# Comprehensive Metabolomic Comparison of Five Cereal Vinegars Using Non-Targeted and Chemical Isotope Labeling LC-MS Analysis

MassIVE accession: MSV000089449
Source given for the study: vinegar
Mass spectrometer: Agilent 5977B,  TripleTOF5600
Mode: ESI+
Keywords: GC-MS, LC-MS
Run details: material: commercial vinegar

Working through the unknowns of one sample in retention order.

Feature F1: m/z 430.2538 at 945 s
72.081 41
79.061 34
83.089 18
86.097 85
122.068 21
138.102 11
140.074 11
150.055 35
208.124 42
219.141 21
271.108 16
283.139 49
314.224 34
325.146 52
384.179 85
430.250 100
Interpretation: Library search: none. No confident formula. Small ions: 86.097 C5H12N+, 72.081 C4H10N+.

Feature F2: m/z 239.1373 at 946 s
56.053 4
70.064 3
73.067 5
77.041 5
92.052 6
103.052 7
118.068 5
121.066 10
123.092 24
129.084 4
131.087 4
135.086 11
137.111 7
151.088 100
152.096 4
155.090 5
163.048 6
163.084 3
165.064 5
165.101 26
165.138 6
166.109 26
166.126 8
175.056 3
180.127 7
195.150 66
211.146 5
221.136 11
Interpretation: Tentative composition C12H19N2O3+. A better scan would help confirm this.

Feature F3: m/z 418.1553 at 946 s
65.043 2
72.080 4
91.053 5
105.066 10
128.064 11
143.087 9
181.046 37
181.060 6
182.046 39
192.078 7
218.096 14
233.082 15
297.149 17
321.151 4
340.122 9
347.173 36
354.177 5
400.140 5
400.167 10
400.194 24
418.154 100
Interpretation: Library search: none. No confident formula. Small ions: 143.087 C11H11+, 72.080 C4H10N+.

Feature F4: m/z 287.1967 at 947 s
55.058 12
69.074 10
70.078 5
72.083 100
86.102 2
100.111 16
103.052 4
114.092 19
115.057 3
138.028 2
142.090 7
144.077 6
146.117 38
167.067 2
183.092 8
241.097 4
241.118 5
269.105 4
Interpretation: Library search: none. No confident formula. Small ions: 114.092 C6H12NO+, 100.111 C6H14N+.

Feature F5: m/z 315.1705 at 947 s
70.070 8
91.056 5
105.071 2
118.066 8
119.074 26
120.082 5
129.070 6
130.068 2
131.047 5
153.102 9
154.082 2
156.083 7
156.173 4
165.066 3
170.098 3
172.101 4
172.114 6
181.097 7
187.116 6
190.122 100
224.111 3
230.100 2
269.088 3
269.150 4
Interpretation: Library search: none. No confident formula. Small ions: 129.070 C10H9+, 118.066 C8H8N+.

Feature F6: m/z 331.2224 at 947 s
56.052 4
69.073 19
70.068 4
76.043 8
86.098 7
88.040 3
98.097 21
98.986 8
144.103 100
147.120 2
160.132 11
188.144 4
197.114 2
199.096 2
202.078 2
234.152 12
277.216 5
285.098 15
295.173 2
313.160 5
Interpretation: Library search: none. Tentative formulas, best first: C16H31N2O5+ (43% of fragment height). Small ions: 144.103 C7H14NO2+, 98.097 C6H12N+.

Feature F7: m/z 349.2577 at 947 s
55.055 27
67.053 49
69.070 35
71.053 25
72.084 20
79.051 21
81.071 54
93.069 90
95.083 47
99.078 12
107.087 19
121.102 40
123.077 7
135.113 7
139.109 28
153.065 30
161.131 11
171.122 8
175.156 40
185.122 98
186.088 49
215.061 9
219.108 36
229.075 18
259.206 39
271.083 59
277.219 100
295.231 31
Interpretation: Tentative composition C18H37O6+.

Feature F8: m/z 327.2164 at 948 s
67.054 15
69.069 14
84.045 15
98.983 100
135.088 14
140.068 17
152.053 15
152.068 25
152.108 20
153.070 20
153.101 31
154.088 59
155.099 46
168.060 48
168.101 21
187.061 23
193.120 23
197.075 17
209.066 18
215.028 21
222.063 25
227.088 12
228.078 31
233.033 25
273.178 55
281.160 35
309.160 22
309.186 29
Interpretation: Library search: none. No confident formula. Small ions: 152.108 C9H14NO+, 84.045 C4H6NO+, 69.069 C5H9+, 67.054 C5H7+.

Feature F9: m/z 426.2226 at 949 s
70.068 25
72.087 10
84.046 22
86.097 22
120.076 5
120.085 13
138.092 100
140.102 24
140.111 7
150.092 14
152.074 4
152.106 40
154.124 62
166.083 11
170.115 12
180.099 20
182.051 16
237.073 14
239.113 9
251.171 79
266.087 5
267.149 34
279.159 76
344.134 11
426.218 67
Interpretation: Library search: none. No confident formula. Small ions: 154.124 C9H16NO+, 150.092 C9H12NO+, 86.097 C5H12N+, 84.046 C4H6NO+.

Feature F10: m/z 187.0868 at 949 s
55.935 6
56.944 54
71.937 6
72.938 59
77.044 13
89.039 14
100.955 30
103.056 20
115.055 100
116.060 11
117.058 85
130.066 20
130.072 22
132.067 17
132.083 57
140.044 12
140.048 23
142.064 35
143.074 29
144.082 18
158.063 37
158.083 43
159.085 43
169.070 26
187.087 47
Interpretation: Tentative composition C11H11N2O+. The call may need more than this one scan.

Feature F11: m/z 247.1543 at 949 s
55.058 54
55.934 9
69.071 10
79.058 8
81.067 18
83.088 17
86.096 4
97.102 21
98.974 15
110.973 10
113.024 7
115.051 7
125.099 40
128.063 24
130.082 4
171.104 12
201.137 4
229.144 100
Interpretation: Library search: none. No confident formula. Neutral losses: H2O to 229.144. Small ions: 97.102 C7H13+, 69.071 C5H9+.

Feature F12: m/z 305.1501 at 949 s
55.057 5
56.053 4
82.065 3
84.082 34
91.055 3
103.053 4 C8H7+
120.079 30
127.056 2
129.072 2
130.069 3
142.036 3
161.079 3
168.088 6
174.127 7 C12H16N+ (C4H5NO4 lost)
231.148 66 C14H19N2O+ (C2H2O3 lost)
259.145 100 C15H19N2O2+ (CH2O2 lost)
Interpretation: Ion C16H21N2O4+, likely [M+H]+ of C16H20N2O4; structure open. (p = 0.90)

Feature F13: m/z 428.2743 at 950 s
70.066 2
72.082 48
86.096 72 C5H12N+
99.049 9
118.087 3
166.112 12
166.125 8
184.134 95 C10H18NO2+
194.117 42 C11H16NO2+
204.120 13
207.107 13
212.125 100 C6H18N3O5+
217.154 68 C10H21N2O3+
269.042 5
311.197 11 C16H27N2O4+ (C5H11NO2 lost)
329.133 11
329.146 27
364.124 23
382.236 23 C19H32N3O5+ (C2H6O lost)
393.151 24
410.180 12
410.228 12
Interpretation: Tentative composition C21H38N3O6+. (p = 0.68).
Possible structures for C21H34N2O6 [M+NH4]+ (probability): 0.08 CC(C)CC1OC(=O)C(C(C)C)OC(=O)C(C(C)C)NC(=O)C2CCCN2C1=O (in silico) | 0.03 CC(C)CC1OC(=O)C(C(C)C)NC(=O)C(C(C)C)OC(=O)C2CCCN2C1=O (in silico) | 0.89 other

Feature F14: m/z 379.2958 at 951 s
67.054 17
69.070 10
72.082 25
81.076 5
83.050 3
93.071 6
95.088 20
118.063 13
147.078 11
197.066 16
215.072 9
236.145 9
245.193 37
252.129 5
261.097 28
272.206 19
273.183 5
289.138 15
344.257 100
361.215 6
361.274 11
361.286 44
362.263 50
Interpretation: Tentative composition C22H39N2O3+.

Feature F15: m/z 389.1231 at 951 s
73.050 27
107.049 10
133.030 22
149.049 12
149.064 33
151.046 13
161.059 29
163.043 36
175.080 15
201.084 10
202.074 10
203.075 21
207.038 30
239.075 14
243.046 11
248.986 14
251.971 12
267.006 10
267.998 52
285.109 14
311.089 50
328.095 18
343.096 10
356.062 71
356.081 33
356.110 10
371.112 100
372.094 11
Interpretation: Tentative composition C20H21O8+. The call may need more than this one scan.
